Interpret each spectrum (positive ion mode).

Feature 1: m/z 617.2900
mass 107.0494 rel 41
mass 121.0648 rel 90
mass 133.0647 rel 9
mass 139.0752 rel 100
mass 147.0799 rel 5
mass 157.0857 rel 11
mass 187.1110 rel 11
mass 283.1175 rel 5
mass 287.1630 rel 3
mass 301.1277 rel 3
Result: Small ions: 157.0857 C8H13O3+, 121.0648 C8H9O+, 107.0494 C7H7O+. No confident formula. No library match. Retention 206 s.

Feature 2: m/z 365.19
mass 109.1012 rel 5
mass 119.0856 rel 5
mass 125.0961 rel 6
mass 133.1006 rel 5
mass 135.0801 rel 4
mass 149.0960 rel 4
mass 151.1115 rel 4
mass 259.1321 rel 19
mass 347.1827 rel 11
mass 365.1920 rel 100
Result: Small ions: 151.1115 C10H15O+, 149.0960 C10H13O+, 135.0801 C9H11O+, 133.1006 C10H13+, 125.0961 C8H13O+, 119.0856 C9H11+, 109.1012 C8H13+. No confident formula. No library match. Retention 204 s.

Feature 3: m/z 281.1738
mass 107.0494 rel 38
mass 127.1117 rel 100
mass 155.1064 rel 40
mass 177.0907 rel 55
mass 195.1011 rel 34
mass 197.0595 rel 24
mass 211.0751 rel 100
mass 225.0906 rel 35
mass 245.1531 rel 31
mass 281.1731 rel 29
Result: Small ions: 155.1064 C9H15O2+, 127.1117 C8H15O+, 107.0494 C7H7O+. No confident formula. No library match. Retention 200 s.

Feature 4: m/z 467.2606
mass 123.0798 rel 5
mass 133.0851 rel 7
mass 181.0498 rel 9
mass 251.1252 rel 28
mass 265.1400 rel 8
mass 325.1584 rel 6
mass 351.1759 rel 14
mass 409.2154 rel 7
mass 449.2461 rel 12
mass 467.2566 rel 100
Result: No confident formula. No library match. Retention 206 s.

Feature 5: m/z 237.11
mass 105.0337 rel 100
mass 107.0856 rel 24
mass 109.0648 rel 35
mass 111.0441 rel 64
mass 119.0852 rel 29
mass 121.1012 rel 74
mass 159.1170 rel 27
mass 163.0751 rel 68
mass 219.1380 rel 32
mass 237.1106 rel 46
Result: Small ions: 119.0852 C9H11+, 111.0441 C6H7O2+, 109.0648 C7H9O+, 107.0856 C8H11+. No confident formula. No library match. Retention 206 s.

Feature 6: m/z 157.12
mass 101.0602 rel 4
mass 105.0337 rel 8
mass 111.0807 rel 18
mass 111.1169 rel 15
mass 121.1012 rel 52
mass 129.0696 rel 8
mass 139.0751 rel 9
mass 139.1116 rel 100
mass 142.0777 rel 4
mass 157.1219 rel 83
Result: Small ions: 111.0807 C7H11O+. No confident formula. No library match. Retention 201 s.

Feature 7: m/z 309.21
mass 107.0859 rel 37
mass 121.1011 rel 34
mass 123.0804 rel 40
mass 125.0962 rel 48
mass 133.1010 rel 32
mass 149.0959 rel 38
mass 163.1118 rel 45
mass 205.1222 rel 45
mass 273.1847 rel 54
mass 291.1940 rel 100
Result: Small ions: 133.1010 C10H13+, 107.0859 C8H11+. No confident formula. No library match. Retention 205 s.

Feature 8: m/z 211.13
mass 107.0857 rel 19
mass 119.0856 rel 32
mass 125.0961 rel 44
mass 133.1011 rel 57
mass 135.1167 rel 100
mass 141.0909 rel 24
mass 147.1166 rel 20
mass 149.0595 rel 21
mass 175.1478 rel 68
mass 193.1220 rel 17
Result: Small ions: 141.0909 C8H13O2+. No confident formula. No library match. Retention 207 s.

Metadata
Organisms in the study include: Homo sapiens, Felis catus
MS platform: qExactive
This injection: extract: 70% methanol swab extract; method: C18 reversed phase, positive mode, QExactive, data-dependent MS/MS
Project: Fermentation Festival Samples GNPS
